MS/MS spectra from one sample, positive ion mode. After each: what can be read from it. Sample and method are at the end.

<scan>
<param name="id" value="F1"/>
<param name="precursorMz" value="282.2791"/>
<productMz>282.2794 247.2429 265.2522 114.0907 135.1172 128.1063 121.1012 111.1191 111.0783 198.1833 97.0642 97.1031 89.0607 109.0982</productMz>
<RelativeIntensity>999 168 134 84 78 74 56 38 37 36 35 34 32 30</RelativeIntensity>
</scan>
Ion formula C18H36NO+; adduct and structure open. A better scan would help confirm this. Observed at 7.0 min.

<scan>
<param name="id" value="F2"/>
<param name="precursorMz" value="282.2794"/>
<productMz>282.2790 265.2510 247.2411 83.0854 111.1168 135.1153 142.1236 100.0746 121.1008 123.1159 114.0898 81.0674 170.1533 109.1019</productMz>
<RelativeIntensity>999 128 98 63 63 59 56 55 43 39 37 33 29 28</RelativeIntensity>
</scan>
Probably FA 18:1 amide, C18H35NO, as [M+H]+. Observed at 7.1 min.
Peaks:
83.0854 C6H11+
100.0746 C5H10NO+
109.1019 C8H13+
111.1168 C8H15+
121.1008 C9H13+
123.1159 C9H15+
170.1533 C10H20NO+
247.2411 C18H31+
265.2510 C18H33O+
282.2790 C18H36NO+ (precursor)

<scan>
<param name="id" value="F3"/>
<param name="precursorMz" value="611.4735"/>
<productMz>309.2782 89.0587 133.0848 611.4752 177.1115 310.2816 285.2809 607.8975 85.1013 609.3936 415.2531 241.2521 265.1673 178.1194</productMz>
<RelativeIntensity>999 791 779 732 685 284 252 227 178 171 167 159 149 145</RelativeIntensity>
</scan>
Low-mass fragments fit 85.1013 C6H13+. No formula scored well. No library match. Observed at 7.1 min.

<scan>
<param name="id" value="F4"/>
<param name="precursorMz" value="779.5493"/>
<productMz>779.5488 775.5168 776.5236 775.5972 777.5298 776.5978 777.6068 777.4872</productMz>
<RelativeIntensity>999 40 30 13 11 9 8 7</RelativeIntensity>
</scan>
Tentative composition C39H80NaO13+. Another ion of the same compound would help confirm this. Observed at 7.1 min.

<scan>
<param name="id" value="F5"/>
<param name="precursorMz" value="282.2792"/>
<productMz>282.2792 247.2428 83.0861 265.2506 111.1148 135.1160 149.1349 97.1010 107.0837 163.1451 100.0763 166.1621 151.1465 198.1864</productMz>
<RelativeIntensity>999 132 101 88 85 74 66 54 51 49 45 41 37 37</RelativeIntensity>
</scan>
Ion formula C18H36NO+; adduct and structure open. Observed at 7.1 min.

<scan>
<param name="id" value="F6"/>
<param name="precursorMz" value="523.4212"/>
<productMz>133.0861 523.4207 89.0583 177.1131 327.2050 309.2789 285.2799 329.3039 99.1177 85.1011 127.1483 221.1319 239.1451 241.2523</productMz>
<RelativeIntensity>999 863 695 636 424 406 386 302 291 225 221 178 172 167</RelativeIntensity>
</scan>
Tentative composition C28H59O8+. A better scan would help confirm this. Observed at 7.1 min.

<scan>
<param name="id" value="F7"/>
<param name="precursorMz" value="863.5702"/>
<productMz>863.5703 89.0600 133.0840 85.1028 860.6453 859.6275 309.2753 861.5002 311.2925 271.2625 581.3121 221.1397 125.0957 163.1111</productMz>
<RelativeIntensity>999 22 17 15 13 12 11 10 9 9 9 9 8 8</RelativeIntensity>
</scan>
Low-mass fragments fit 125.0957 C8H13O+, 89.0600 C4H9O2+. No formula scored well. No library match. Observed at 7.1 min.

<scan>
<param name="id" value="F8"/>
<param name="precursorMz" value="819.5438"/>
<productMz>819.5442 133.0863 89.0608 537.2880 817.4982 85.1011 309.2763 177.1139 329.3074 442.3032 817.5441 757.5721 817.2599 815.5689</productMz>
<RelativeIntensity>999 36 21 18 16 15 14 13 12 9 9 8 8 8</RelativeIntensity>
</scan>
Low-mass fragments fit 133.0863 C6H13O3+, 85.1011 C6H13+. No formula scored well. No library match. Observed at 7.1 min.

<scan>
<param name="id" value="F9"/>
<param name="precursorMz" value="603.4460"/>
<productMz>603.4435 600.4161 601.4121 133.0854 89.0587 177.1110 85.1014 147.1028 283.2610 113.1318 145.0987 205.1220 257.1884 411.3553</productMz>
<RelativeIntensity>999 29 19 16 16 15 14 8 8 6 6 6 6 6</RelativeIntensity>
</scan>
Tentative composition C31H64NaO9+. Another ion of the same compound would help confirm this. Observed at 7.2 min.
Peaks:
85.1014 C6H13+
113.1318 C8H17+
205.1220 C13H17O2+
257.1884 C18H25O+
603.4435 C31H64NaO9+ (precursor)

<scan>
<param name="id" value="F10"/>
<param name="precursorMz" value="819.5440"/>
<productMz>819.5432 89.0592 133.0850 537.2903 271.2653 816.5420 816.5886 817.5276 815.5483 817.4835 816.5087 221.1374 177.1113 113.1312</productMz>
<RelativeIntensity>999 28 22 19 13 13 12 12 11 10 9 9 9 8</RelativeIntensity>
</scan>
Low-mass fragments fit 89.0592 C4H9O2+. No formula scored well. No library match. Observed at 7.2 min.

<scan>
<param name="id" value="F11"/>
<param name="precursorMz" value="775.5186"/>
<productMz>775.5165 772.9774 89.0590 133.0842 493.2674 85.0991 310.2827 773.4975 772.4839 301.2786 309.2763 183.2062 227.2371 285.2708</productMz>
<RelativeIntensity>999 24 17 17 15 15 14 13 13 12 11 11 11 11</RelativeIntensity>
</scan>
Low-mass fragments fit 89.0590 C4H9O2+. No formula scored well. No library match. Observed at 7.2 min.

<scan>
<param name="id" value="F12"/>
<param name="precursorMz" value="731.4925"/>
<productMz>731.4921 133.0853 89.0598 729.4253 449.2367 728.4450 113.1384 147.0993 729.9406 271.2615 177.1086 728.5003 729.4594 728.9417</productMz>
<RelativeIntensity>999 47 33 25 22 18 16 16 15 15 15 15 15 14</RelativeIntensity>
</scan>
Low-mass fragments fit 89.0598 C4H9O2+. No formula scored well. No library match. Observed at 7.2 min.

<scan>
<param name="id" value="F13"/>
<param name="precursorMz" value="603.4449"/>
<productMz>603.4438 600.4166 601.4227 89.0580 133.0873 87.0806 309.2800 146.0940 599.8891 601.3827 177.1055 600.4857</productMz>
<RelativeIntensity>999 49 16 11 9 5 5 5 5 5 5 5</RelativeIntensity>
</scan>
Tentative composition C31H64NaO9+. Another ion of the same compound would help confirm this. Observed at 7.2 min.

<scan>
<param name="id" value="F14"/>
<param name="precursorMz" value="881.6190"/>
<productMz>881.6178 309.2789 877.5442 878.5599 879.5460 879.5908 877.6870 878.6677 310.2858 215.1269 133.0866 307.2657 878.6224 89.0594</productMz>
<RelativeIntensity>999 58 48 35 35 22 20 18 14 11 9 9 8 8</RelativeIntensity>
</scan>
Low-mass fragments fit 89.0594 C4H9O2+. No formula scored well. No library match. Observed at 7.2 min.

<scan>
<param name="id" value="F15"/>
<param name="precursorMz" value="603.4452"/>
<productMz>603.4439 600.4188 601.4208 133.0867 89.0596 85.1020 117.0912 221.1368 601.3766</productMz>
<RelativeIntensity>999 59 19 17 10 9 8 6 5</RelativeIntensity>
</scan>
Tentative composition C31H64NaO9+. Another ion of the same compound would help confirm this. Observed at 7.2 min.

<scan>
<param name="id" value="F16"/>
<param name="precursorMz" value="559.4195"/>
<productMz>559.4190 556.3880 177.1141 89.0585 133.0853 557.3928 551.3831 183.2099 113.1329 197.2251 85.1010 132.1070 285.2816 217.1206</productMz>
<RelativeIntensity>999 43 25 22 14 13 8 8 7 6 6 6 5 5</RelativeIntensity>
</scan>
Tentative composition C29H60NaO8+. A better scan would help confirm this. Observed at 7.2 min.

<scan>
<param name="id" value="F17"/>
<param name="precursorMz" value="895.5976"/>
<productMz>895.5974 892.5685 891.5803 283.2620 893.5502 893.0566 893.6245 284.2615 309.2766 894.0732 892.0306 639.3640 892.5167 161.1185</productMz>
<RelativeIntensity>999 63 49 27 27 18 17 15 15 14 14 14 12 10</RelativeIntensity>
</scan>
Tentative composition C44H88NaO16+. Another ion of the same compound would help confirm this. Observed at 7.2 min.

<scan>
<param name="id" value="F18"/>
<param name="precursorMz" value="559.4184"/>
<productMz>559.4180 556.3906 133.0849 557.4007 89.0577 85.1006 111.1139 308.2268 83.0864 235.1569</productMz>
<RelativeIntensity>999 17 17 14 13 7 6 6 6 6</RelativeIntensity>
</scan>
Tentative composition C29H60NaO8+. A better scan would help confirm this. Observed at 7.2 min.

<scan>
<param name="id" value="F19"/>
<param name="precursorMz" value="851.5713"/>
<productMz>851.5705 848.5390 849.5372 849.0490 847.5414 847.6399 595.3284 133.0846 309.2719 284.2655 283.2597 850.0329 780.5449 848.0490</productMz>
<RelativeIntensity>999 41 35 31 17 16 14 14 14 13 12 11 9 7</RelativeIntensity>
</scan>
Tentative composition C42H84NaO15+. Another ion of the same compound would help confirm this. Observed at 7.2 min.

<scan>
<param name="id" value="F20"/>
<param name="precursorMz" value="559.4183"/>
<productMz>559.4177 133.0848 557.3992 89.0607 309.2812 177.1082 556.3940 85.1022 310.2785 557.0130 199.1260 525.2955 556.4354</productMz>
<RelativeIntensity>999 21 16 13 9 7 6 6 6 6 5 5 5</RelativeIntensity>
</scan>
Tentative composition C29H60NaO8+. A better scan would help confirm this. Observed at 7.3 min.

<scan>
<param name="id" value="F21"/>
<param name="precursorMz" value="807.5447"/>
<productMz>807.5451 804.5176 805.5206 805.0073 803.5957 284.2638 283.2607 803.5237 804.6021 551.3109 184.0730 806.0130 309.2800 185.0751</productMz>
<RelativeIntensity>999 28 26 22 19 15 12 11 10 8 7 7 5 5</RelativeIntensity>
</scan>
Tentative composition C40H80NaO14+. Another ion of the same compound would help confirm this. Observed at 7.3 min.

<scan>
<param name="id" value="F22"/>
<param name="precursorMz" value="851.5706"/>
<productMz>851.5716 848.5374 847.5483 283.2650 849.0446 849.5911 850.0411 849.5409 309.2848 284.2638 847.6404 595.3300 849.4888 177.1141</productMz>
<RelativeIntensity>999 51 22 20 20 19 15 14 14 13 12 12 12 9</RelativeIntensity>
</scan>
Tentative composition C42H84NaO15+. Another ion of the same compound would help confirm this. Observed at 7.3 min.

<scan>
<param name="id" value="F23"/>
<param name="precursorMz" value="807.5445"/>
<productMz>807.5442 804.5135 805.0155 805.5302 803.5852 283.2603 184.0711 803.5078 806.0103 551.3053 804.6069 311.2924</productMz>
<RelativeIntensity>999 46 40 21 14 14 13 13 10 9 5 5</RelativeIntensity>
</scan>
Tentative composition C40H80NaO14+. Another ion of the same compound would help confirm this. Observed at 7.3 min.

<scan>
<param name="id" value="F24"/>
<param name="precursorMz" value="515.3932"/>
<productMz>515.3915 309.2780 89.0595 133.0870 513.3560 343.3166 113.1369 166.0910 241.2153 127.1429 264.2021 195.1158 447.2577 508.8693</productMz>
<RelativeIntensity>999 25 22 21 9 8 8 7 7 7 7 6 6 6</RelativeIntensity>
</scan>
Tentative composition C27H56NaO7+. A better scan would help confirm this. Observed at 7.3 min.

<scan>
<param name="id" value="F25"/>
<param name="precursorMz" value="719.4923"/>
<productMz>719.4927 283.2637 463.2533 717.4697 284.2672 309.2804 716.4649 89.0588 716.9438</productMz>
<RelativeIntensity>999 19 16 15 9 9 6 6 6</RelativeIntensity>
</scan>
Tentative composition C36H72NaO12+. A better scan would help confirm this. Observed at 7.3 min.

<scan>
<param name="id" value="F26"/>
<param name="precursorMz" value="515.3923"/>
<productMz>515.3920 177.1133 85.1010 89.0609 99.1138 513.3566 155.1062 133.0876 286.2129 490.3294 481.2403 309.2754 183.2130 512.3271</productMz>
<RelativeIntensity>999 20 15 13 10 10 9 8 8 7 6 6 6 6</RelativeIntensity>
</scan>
Tentative composition C27H56NaO7+. A better scan would help confirm this. Observed at 7.3 min.

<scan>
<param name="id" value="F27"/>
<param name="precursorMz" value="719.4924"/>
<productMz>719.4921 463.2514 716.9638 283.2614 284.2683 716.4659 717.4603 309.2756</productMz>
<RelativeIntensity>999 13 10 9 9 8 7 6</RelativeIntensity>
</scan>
Tentative composition C36H72NaO12+. A better scan would help confirm this. Observed at 7.3 min.

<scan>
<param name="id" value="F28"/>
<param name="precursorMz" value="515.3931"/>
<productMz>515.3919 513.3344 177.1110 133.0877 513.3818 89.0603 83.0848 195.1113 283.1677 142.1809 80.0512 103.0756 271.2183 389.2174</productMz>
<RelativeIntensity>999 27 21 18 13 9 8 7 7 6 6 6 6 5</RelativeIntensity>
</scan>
Tentative composition C27H56NaO7+. A better scan would help confirm this. Observed at 7.3 min.

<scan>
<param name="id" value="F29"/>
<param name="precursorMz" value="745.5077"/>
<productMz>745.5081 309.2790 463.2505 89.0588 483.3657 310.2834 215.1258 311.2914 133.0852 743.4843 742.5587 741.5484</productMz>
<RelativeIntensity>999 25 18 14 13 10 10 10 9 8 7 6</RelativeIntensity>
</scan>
Tentative composition C38H74NaO12+. Observed at 7.4 min.
Peaks:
89.0588 C4H9O2+
133.0852 C6H13O3+
215.1258 C9H20NaO4+
309.2790 C20H37O2+
745.5081 C38H74NaO12+ (precursor)
Structure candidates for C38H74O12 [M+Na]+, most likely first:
CCCCCCCCC=CCCCCCCCC(=O)OCCOCCOCCOCCOCCOCCOCCOCCOCCOCCO (in silico): 22%
none of these: 78%
